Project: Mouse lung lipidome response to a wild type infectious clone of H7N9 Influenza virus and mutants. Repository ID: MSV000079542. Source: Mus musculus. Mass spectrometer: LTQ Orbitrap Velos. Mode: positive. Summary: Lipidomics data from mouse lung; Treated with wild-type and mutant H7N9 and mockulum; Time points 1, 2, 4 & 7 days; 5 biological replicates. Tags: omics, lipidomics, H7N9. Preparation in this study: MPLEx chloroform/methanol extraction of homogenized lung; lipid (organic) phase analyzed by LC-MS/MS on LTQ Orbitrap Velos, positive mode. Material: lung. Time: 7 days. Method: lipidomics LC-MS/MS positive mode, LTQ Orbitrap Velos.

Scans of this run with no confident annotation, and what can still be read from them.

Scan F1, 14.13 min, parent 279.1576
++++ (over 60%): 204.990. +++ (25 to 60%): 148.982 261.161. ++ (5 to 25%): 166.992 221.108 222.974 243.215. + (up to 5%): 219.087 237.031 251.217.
The ion is C16H23O4+. A better scan would help confirm this. Some main peaks are unassigned, so the spectrum may be mixed.

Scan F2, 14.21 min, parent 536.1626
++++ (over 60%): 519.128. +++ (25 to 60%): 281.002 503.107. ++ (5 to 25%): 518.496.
Likely siloxane background ion. A better scan would help confirm this.

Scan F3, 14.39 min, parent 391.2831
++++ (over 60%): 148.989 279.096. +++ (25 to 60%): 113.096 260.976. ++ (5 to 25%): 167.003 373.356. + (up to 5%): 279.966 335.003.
Best ion formula, uncertain: C24H39O4+. A better scan would help confirm this. Some main peaks are unassigned, so the spectrum may be mixed.

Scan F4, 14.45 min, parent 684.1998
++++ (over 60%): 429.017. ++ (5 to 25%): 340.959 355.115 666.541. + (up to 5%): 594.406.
Likely siloxane background ion. A better scan would help confirm this.

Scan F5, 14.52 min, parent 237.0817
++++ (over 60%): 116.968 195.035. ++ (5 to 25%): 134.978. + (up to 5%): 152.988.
Likely calcium adduct ion: CaC8H21O3S+.

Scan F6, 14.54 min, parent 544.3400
++++ (over 60%): 184.072 [C5H15NO4P+]. +++ (25 to 60%): 104.107 [C5H14NO+] 544.337 [precursor]. ++ (5 to 25%): 526.327 [C28H49NO6P+ loss of H2O].
Probably LPC 20:4, C28H50NO7P, as [M+H]+.

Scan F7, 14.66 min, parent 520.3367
++++ (over 60%): 184.072 [C5H15NO4P+]. +++ (25 to 60%): 104.107 [C5H14NO+]. ++ (5 to 25%): 502.327 [C26H49NO6P+ loss of H2O] 520.337 [precursor]. + (up to 5%): 146.981.
C26H51NO7P+; most likely C26H50NO7P as [M+H]+. No structure assigned. Class: Glycerophospholipids.

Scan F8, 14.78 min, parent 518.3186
++++ (over 60%): 146.981 [C2H5NaO4P+] 313.272 [C19H37O3+] 459.246 [C21H41NaO7P+ loss of C3H9N]. ++ (5 to 25%): 518.319 [precursor]. + (up to 5%): 335.254.
C24H50NNaO7P+; most likely C24H50NO7P as [M+Na]+. No structure assigned. Class: Glycerophospholipids.

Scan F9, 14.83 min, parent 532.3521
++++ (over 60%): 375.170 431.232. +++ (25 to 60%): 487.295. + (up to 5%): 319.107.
Tentative formulas, best first: C31H51NO4P+ (score 0.34, explains 96%). Precursor loses C2H7N to 487.295.

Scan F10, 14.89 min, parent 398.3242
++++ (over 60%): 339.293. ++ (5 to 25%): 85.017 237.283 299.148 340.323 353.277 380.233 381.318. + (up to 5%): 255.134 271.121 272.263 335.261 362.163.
The ion is C23H44NO4+. A better scan would help confirm this. Some main peaks are unassigned, so the spectrum may be mixed.

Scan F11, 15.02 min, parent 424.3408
++++ (over 60%): 407.338 [C25H45NO3+•]. +++ (25 to 60%): 424.346. ++ (5 to 25%): 230.235 361.316 365.224 379.205 406.285. + (up to 5%): 263.291.
Best ion formula, uncertain: C25H46NO4+. A better scan would help confirm this.

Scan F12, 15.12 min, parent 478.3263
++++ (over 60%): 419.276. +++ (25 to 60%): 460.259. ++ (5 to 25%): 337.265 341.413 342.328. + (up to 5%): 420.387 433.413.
Tentatively the lipid LPC O-16:2 (C24H48NO6P, [M+H]+). A better scan would help confirm this.

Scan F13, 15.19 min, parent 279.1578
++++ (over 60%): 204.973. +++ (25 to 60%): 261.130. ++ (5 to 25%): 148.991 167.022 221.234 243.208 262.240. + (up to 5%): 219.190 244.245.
The ion is C16H23O4+. A better scan would help confirm this. Some main peaks are unassigned, so the spectrum may be mixed.

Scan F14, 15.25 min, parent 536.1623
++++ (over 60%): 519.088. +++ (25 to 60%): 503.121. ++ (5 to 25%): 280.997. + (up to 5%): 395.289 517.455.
Likely siloxane background ion. A better scan would help confirm this.

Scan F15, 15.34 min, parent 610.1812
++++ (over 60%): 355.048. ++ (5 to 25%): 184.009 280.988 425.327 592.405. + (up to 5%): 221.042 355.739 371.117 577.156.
Likely siloxane background ion. A better scan would help confirm this.

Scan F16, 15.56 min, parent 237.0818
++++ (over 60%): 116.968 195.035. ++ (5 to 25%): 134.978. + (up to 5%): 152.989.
Likely calcium adduct ion: CaC8H21O3S+.

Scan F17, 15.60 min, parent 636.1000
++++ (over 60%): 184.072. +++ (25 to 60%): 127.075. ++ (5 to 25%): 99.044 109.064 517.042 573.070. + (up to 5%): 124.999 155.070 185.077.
Small ions: 127.075 C7H11O2+, 109.064 C7H9O+, 99.044 C5H7O2+.

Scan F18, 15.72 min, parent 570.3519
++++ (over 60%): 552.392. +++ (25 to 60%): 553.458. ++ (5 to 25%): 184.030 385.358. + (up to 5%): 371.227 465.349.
The ion is C30H53NO7P+. A better scan would help confirm this. Some main peaks are unassigned, so the spectrum may be mixed.

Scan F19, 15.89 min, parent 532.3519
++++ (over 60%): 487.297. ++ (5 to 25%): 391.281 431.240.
Tentative formulas, best first: C31H51NO4P+ (score 0.62, explains 62%). If right, neutral C31H50NO4P, [M+H]+. Precursor loses C2H7N to 487.297.
